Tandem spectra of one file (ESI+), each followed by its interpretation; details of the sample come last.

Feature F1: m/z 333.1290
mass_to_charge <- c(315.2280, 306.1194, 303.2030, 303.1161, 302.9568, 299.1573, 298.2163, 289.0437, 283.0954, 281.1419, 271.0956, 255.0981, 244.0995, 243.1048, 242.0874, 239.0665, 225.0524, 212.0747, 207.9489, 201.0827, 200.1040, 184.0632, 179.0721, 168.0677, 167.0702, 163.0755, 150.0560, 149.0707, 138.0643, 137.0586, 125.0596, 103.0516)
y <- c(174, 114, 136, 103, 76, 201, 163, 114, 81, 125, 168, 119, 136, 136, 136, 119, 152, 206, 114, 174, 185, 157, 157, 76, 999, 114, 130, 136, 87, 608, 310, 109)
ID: Tentative composition C18H21O6+. This scan alone may not settle the call. Some main peaks are unassigned, so the spectrum may be mixed. Eluted at 136 s.

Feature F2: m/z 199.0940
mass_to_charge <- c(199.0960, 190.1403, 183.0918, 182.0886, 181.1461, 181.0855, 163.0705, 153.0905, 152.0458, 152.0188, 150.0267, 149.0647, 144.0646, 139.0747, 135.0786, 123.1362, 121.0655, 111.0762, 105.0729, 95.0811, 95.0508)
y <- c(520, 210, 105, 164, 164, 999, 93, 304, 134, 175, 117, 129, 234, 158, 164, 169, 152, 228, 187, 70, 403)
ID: Likely formula C10H14O4 ([M+H]+, ion C10H15O4+). This scan alone may not settle the call. Eluted at 136 s.
Assigned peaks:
  199.0960 = precursor
  181.0855 = C10H13O3+ loss of H2O
  153.0905 = C9H13O2+ loss of CH2O2
  139.0747 = C8H11O2+ loss of C2H4O2
  135.0786 = C9H11O+ loss of CH2O2 + H2O
  121.0655 = C8H9O+ loss of C2H6O3
  95.0508 = C6H7O+ loss of C4H8O3

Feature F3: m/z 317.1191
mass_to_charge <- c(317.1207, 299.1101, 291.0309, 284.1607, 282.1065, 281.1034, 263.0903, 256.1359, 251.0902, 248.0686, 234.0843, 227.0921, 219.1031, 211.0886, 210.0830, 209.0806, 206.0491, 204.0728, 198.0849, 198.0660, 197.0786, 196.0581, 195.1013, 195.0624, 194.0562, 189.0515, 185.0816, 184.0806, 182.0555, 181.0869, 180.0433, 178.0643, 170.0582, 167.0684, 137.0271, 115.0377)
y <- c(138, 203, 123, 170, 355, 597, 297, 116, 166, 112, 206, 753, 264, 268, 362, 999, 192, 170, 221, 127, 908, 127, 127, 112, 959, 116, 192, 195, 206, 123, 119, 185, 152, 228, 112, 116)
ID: Tentative composition C14H21O8+. Eluted at 138 s.
Assigned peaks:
  317.1207 = precursor
  299.1101 = C14H19O7+ loss of H2O
  281.1034 = C14H17O6+ loss of 2 H2O
  263.0903 = C14H15O5+ loss of 3 H2O
  251.0902 = C13H15O5+ loss of CH6O3
  227.0921 = C11H15O5+ loss of C3H6O3
  219.1031 = C13H15O3+ loss of CH6O5
  209.0806 = C11H13O4+ loss of C3H8O4
  195.1013 = C11H15O3+ loss of C3H6O5
  185.0816 = C9H13O4+ loss of C5H8O4
  181.0869 = C10H13O3+ loss of C4H8O5
  167.0684 = C9H11O3+ loss of C5H10O5
  115.0377 = C5H7O3+

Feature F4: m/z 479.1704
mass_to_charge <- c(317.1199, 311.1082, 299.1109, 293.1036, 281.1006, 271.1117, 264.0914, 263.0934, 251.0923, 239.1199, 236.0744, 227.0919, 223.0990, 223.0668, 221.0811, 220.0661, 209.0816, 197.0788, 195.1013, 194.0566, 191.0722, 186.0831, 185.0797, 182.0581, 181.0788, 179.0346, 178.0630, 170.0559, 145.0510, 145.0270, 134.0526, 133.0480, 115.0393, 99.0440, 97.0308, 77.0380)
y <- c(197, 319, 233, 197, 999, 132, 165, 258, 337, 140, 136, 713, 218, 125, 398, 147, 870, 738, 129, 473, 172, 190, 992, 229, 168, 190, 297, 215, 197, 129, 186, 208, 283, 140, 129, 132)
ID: Tentatively Kelampayoside A, COc1cc(OC2OC(COC3OCC(O)(CO)C3O)C(O)C(O)C2O)cc(OC)c1OC or a related isomer (C20H30O13, [M+H]+). This scan alone may not settle the call. Eluted at 138 s.
Chance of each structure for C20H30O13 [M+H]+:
  0.11 Kelampayoside A, COc1cc(OC2OC(COC3OCC(O)(CO)C3O)C(O)C(O)C2O)cc(OC)c1OC
  0.04 COc1cc(OC2OC(COC3OCC(O)C(O)C3O)C(O)C(O)C2O)cc(OC)c1OC
  0.85 none of these
Assigned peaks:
  317.1199 = C14H21O8+ loss of C6H10O5
  299.1109 = C14H19O7+ loss of C6H12O6
  281.1006 = C14H17O6+ loss of C6H14O7
  263.0934 = C14H15O5+
  251.0923 = C13H15O5+
  227.0919 = C11H15O5+
  223.0990 = C12H15O4+
  221.0811 = C12H13O4+
  209.0816 = C11H13O4+
  197.0788 = C10H13O4+
  195.1013 = C11H15O3+
  191.0722 = C11H11O3+
  185.0797 = C9H13O4+
  179.0346 = C9H7O4+
  145.0510 = C6H9O4+
  145.0270 = C9H5O2+
  133.0480 = C5H9O4+
  115.0393 = C5H7O3+
  99.0440 = C5H7O2+
  77.0380 = C6H5+

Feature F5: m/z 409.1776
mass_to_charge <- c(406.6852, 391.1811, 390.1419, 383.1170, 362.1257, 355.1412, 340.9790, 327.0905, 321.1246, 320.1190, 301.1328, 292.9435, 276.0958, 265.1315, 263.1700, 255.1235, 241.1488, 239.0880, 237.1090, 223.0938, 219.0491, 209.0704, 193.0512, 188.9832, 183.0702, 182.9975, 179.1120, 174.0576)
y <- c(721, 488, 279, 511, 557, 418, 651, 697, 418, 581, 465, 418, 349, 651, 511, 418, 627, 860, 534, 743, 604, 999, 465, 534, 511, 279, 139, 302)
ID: Tentative composition C19H30NaO8+. Another ion of the same compound would help confirm this. Eluted at 143 s.

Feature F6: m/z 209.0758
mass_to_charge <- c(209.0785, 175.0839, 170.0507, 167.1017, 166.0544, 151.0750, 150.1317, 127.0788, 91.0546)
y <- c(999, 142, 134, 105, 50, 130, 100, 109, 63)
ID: Tentative composition C9H14NaO4+. Another ion of the same compound would help confirm this. Eluted at 147 s.

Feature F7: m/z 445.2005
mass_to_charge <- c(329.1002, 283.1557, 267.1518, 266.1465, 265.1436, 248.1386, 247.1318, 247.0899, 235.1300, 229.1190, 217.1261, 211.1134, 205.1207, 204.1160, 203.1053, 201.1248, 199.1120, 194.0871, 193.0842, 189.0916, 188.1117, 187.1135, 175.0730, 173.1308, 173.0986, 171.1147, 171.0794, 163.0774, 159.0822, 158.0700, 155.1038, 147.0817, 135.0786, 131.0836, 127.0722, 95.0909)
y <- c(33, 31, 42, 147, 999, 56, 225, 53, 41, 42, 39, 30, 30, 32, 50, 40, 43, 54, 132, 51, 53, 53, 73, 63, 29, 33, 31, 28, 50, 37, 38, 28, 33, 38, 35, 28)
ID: Tentatively dihydrophaseic acid 4-O-glucoside, CC(C=CC1(O)C2(C)COC1(C)CC(OC1OC(CO)C(O)C(O)C1O)C2)=CC(=O)O or a related isomer (C21H32O10, [M+H]+). Eluted at 151 s.
Chance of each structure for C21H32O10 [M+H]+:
  0.68 dihydrophaseic acid 4-O-glucoside, CC(C=CC1(O)C2(C)COC1(C)CC(OC1OC(CO)C(O)C(O)C1O)C2)=CC(=O)O
  0.09 CC1C2(OC3OC(CO)C(O)C(O)C3O)CC34CC(=O)OC3(CC(O)C4C)C1(C)CO2
  0.23 none of these
Assigned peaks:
  265.1436 = C15H21O4+ loss of C6H12O6
  247.1318 = C15H19O3+ loss of C6H14O7
  203.1053 = C13H15O2+
  199.1120 = C14H15O+
  193.0842 = C11H13O3+
  189.0916 = C12H13O2+
  187.1135 = C13H15O+
  173.1308 = C13H17+
  159.0822 = C11H11O+

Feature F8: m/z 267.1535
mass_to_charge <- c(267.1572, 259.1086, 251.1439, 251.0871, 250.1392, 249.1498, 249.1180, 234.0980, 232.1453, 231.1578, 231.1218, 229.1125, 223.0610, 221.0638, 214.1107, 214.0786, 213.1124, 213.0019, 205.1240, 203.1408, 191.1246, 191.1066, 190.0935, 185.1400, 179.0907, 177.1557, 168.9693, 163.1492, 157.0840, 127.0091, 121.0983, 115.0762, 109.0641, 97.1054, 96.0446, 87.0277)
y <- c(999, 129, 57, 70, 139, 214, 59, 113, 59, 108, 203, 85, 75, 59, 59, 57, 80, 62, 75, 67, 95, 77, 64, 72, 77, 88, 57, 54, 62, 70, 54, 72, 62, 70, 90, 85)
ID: Tentative composition C13H24NaO4+. This scan alone may not settle the call. Eluted at 158 s.

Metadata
Acquired on: maXis
Method: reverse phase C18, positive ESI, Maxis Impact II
Run type: blank
Data set: Lululemon clothes study
